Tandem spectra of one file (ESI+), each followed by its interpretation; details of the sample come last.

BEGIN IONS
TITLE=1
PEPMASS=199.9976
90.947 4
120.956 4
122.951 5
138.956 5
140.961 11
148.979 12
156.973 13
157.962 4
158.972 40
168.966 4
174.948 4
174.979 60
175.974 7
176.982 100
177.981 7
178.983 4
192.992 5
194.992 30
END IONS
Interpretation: Reads as inorganic or metal-containing ion. (p = 0.80). tR 0.0 min.

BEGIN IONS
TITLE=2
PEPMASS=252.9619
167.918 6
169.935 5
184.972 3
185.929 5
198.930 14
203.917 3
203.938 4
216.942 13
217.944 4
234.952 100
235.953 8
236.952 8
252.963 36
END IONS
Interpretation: Reads as inorganic or metal-containing ion. (p = 0.80). tR 0.1 min.

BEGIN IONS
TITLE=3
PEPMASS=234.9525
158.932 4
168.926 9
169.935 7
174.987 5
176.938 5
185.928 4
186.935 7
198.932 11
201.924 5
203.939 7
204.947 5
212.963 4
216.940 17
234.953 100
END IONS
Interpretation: Reads as inorganic or metal-containing ion. (p = 0.80). tR 0.1 min.

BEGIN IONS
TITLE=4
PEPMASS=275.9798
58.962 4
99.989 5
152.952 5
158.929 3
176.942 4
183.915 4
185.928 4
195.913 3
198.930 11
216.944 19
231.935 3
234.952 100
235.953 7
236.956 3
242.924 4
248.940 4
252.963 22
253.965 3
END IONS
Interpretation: Reads as inorganic or metal-containing ion. (p = 0.80). tR 0.1 min.

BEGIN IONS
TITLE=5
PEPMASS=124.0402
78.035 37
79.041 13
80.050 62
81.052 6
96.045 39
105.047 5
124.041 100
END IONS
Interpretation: Likely nicotinic acid, O=C(O)c1cccnc1 (C6H5NO2, [M+H]+). Likely class: Pyridines and derivatives. (p = 0.89). tR 0.4 min.
Candidates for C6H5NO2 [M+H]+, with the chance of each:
- nicotinic acid, O=C(O)c1cccnc1: 89%
- not listed: 11%

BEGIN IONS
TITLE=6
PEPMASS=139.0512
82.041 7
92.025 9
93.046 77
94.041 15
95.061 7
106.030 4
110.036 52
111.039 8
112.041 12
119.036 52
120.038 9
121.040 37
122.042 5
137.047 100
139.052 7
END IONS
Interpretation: Likely Urocanic acid, O=C(O)C=Cc1cnc[nH]1 (C6H6N2O2, [M+H]+). tR 0.4 min.

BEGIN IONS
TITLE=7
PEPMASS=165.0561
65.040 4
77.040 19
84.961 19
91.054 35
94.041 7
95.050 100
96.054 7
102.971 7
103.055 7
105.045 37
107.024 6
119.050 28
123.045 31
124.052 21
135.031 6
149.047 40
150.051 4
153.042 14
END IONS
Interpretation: Best ion formula, uncertain: C9H9O3+. (p = 0.78). tR 0.5 min.

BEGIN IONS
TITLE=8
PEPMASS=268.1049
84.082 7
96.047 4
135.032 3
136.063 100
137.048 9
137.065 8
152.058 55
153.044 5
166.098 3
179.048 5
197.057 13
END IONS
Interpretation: Fragment formulas: 197.057 C8H9N2O4+, 179.048 C8H7N2O3+, 152.058 C5H6N5O+, 137.048 C5H5N4O+, 136.063 C5H6N5+, 84.082 C5H10N+. [M+H]+ of C10H13N5O4; best candidate, uncertain: Adenosine, Nc1ncnc2c1ncn2C1OC(CO)C(O)C1O. (p = 0.65). tR 0.6 min.
Candidates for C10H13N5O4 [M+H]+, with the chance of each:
- Adenosine, Nc1ncnc2c1ncn2C1OC(CO)C(O)C1O: 65%
- not listed: 35%

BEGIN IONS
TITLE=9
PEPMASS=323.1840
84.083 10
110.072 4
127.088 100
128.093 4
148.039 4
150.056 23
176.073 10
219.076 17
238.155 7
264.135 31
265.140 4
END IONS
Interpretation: Best ion formula, uncertain: C14H23N6O3+. (p = 0.58). tR 0.8 min.

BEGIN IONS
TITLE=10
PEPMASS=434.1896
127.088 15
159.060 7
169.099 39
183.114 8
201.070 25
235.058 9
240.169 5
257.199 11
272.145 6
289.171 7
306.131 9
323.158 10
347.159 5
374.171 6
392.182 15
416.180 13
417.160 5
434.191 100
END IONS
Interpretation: C17H32N5O4S2+; most likely C17H31N5O4S2 as [M+H]+. No structure assigned. This scan alone may not settle the call. (p = 0.80). tR 1.0 min.

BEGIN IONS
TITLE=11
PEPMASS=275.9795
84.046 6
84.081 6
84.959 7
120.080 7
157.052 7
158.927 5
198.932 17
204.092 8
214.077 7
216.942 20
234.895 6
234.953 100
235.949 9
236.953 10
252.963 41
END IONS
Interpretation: Reads as inorganic or metal-containing ion. (p = 0.80). tR 1.1 min.

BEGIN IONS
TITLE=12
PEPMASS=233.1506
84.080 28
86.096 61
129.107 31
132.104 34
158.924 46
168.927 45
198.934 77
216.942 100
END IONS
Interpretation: Best ion formula, uncertain: C10H21N2O4+. The call may need more than this one scan. Much of the strong signal is not assigned to this ion. tR 1.1 min.

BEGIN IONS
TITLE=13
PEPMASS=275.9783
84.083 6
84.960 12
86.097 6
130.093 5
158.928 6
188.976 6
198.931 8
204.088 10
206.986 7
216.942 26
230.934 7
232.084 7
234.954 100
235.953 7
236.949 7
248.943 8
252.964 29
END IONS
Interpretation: Reads as inorganic or metal-containing ion. (p = 0.80). tR 1.5 min.

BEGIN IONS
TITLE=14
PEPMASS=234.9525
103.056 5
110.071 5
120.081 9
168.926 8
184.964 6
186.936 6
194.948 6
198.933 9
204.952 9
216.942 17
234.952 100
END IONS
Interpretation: Reads as inorganic or metal-containing ion. (p = 0.80). tR 1.6 min.

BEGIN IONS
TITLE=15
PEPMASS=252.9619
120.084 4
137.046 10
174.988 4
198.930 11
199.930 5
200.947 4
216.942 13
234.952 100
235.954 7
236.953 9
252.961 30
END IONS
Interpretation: Reads as inorganic or metal-containing ion. (p = 0.80). tR 1.6 min.

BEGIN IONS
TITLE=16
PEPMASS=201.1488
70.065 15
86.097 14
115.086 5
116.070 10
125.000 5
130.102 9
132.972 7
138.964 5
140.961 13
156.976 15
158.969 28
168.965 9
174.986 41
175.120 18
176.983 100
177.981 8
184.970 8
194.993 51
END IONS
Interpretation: No confident match or formula. tR 1.7 min.

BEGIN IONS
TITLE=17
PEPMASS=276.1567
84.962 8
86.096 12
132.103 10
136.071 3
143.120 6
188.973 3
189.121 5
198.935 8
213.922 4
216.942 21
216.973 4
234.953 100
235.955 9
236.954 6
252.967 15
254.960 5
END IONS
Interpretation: Small ions: 143.120 C7H15N2O+, 86.096 C5H12N+. tR 1.9 min.

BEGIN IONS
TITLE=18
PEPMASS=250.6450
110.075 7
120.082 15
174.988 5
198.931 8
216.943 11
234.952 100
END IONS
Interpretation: Reads as inorganic or metal-containing ion. (p = 0.80). tR 1.9 min.

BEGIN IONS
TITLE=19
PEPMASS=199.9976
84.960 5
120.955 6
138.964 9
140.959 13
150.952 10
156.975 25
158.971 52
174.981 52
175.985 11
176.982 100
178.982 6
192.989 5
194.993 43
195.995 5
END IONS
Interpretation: Reads as inorganic or metal-containing ion. (p = 0.80). tR 2.0 min.

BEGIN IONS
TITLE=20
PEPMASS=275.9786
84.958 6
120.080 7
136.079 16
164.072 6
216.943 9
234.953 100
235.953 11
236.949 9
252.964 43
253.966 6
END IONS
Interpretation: Reads as inorganic or metal-containing ion. (p = 0.80). tR 2.2 min.

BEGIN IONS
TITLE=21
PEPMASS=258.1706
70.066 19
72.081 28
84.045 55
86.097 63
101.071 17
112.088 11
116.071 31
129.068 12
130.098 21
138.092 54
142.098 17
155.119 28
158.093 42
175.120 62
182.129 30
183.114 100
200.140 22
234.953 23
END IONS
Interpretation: Best ion formula, uncertain: C13H24NO4+. The call may need more than this one scan. (p = 0.61). tR 2.6 min.
Candidates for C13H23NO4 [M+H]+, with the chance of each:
- 4-oxo-4-(2,2,6,6-tetramethylpiperidin-4-yl)oxybutanoic acid, CC1(C)CC(OC(=O)CCC(=O)O)CC(C)(C)N1: 22%
- not listed: 78%

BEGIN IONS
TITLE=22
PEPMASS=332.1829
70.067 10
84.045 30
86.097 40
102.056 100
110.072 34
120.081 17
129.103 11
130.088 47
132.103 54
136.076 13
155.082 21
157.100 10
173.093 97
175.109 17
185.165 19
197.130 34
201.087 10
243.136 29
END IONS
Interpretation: C14H26N3O6+; most likely C14H25N3O6 as [M+H]+. No structure assigned. (p = 0.84). tR 2.7 min.

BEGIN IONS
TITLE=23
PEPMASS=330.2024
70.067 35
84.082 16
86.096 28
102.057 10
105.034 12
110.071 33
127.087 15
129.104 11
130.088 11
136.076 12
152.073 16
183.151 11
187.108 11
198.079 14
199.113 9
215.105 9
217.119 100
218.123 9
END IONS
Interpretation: Best ion formula, uncertain: C15H28N3O5+. (p = 0.59). tR 2.7 min.
Candidates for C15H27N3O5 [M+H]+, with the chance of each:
- Ile-Pro-Thr, CCC(C)C(N)C(=O)N1CCCC1C(=O)NC(C(=O)O)C(C)O: 36%
- Leu-Pro-Thr, CC(C)CC(N)C(=O)N1CCCC1C(=O)NC(C(=O)O)C(C)O: 5%
- not listed: 59%

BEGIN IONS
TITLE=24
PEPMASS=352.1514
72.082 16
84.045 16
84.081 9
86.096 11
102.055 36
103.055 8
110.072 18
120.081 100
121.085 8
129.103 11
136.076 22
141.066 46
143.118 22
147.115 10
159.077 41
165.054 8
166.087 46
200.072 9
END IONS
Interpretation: Fragments: 166.087 C9H12NO2+, 141.066 C6H9N2O2+, 120.081 C8H10N+. Tentatively Ala-Asp-Phe, CC(N)C(=O)NC(CC(=O)O)C(=O)NC(Cc1ccccc1)C(=O)O or a related isomer (C16H21N3O6, [M+H]+). (p = 0.62). tR 2.8 min.
Candidates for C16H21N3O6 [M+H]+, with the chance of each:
- Ala-Asp-Phe, CC(N)C(=O)NC(CC(=O)O)C(=O)NC(Cc1ccccc1)C(=O)O: 62%
- not listed: 38%

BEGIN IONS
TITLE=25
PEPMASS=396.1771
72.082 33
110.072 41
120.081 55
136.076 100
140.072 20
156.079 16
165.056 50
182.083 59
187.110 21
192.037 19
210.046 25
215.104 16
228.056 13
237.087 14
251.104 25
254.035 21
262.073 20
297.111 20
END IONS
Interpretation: Tentatively Phe-Glu-Thr, CC(O)C(NC(=O)C(CCC(=O)O)NC(=O)C(N)Cc1ccccc1)C(=O)O or a related isomer (C18H25N3O7, [M+H]+). This scan alone may not settle the call. (p = 0.51). tR 2.8 min.
Candidates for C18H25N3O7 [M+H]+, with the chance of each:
- Phe-Glu-Thr, CC(O)C(NC(=O)C(CCC(=O)O)NC(=O)C(N)Cc1ccccc1)C(=O)O: 33%
- Glu-Phe-Thr, CC(O)C(NC(=O)C(Cc1ccccc1)NC(=O)C(N)CCC(=O)O)C(=O)O: 16%
- not listed: 51%

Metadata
Organism: Mus musculus
Acquired on: maXis
Study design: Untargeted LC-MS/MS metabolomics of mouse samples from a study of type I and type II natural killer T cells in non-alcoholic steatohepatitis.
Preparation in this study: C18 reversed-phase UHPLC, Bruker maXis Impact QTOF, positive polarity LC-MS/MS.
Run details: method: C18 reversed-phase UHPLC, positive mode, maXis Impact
Data set: SEED - Role of type I and type II natural killer T (NKT) cells in NASH (Non-alcoholic steatohepatitis)
